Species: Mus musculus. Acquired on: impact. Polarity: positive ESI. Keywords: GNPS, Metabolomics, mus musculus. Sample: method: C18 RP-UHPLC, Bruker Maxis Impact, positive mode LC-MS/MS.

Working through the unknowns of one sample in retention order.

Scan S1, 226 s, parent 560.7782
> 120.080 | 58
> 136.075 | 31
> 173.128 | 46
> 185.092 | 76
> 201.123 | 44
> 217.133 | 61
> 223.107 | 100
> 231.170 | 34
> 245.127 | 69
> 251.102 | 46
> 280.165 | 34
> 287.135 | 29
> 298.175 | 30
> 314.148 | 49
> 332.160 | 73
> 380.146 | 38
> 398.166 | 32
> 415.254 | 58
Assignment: Fragments with one fitting formula: 173.128 C8H17N2O2+, 136.075 C8H10NO+. Possible markers: 136.075 (tyrosine immonium).

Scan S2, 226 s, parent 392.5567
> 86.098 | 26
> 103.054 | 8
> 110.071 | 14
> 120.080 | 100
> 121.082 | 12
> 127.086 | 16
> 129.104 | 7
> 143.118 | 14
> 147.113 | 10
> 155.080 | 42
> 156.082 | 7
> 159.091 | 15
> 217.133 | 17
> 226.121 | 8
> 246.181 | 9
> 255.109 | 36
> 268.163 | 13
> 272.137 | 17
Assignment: Fragments with one fitting formula: 159.091 C10H11N2+, 143.118 C7H15N2O+, 127.086 C6H11N2O+, 103.054 C8H7+. Possible markers: 159.091 (tryptophan immonium).

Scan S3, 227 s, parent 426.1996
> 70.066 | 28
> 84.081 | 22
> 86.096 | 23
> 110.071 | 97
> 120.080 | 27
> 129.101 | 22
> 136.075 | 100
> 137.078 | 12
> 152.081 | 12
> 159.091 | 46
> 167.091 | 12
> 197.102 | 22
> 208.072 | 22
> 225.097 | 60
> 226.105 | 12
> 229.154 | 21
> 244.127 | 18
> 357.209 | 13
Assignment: Fragments with one fitting formula: 159.091 C10H11N2+, 152.081 C7H10N3O+, 136.075 C8H10NO+, 110.071 C5H8N3+, 86.096 C5H12N+, 84.081 C5H10N+. Possible markers: 159.091 (tryptophan immonium), 136.075 (tyrosine immonium), 110.071 (histidine immonium).

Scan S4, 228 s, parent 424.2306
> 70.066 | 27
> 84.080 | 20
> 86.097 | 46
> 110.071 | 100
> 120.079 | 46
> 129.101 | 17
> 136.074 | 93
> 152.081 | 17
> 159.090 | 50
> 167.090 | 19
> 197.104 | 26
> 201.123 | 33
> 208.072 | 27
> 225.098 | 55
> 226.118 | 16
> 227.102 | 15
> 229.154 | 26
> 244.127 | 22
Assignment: Fragments with one fitting formula: 152.081 C7H10N3O+, 110.071 C5H8N3+, 84.080 C5H10N+. Possible markers: 110.071 (histidine immonium), 84.080 (lysine or pipecolate immonium).

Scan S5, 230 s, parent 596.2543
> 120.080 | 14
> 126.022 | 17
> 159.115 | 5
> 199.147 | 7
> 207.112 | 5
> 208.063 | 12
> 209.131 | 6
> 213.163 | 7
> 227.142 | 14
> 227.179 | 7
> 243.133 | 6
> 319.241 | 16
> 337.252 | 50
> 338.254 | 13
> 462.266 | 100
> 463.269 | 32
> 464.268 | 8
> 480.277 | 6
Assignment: Tentatively 3-Sulfocholyltaurine, CC(CCC(=O)NCCS(=O)(=O)O)C1CCC2C3C(O)CC4CC(OS(=O)(=O)O)CCC4(C)C3CC(O)C12C or a related isomer (C26H45NO10S2, [M+H]+). Class: Steroids and steroid derivatives.
Chance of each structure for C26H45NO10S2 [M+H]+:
3-Sulfocholyltaurine, CC(CCC(=O)NCCS(=O)(=O)O)C1CCC2C3C(O)CC4CC(OS(=O)(=O)O)CCC4(C)C3CC(O)C12C: 40%
CC(CCC(=O)NCCS(=O)(=O)O)C1CCC2C3C(OS(=O)(=O)O)CC4CC(O)CCC4(C)C3CC(O)C12C: 13%
CC(CCC(=O)NCCS(=O)(=O)O)C1CCC2C3C(OS(=O)(=O)O)C(O)C4CC(O)CCC4(C)C3CCC12C: 6%
something else: 41%
Annotated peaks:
462.266 = C22H40NO9+
337.252 = C24H33O+
319.241 = C24H31+
227.179 = C17H23+
227.142 = C16H19O+
213.163 = C16H21+
209.131 = C16H17+
208.063 = C7H14NO4S+
199.147 = C15H19+
126.022 = C2H8NO3S+

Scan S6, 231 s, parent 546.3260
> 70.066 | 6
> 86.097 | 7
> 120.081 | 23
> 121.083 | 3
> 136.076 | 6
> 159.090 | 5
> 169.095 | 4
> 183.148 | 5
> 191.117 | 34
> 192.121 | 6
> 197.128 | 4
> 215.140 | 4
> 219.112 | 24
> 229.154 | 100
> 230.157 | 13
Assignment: Tentative composition C28H44N5O6+. Class: Polypeptides.
Annotated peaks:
229.154 = C11H21N2O3+
219.112 = C12H15N2O2+
191.117 = C11H15N2O+
183.148 = C10H19N2O+
159.090 = C10H11N2+
136.076 = C8H10NO+
86.097 = C5H12N+
70.066 = C4H8N+

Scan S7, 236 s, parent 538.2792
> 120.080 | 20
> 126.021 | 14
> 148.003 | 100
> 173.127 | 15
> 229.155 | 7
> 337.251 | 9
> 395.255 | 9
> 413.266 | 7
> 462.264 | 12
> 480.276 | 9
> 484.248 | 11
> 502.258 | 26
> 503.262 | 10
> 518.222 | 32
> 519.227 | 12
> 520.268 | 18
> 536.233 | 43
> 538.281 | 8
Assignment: Ion C26H45NNaO7S+, likely [M+Na]+ of C26H45NO7S; structure open. Class: Steroids and steroid derivatives.
Chance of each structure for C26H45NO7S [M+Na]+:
taurohyocholic acid, CC(CCC(=O)NCCS(=O)(=O)O)C1CCC2C3C(O)C(O)C4CC(O)CCC4(C)C3CCC12C: 30%
CC(CCC(=O)NCCS(=O)(=O)O)C1CCC2C3C(O)CC4CC(O)CCC4(C)C3C(O)CC12C: 4%
CC(CCC(=O)NCCS(=O)(=O)O)C1CCC2C3CC(O)C4CC(O)CCC4(C)C3CC(O)C12C: 4%
something else: 62%
Annotated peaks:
538.281 = precursor
520.268 = C26H43NNaO6S+ (loss of H2O)
413.266 = C24H38NaO4+
229.155 = C14H22NaO+
126.021 = C2H8NO3S+

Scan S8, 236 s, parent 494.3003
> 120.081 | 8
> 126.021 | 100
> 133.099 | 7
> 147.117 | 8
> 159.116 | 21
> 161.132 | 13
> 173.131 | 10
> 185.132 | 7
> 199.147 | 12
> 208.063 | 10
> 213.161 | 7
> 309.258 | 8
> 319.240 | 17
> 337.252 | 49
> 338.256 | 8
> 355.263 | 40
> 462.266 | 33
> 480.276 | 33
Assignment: Candidate ion formulas, none certain: C29H40N3O4+ (score 0.16, explains 75%). Fragments with one fitting formula: 161.132 C12H17+, 159.116 C12H15+.
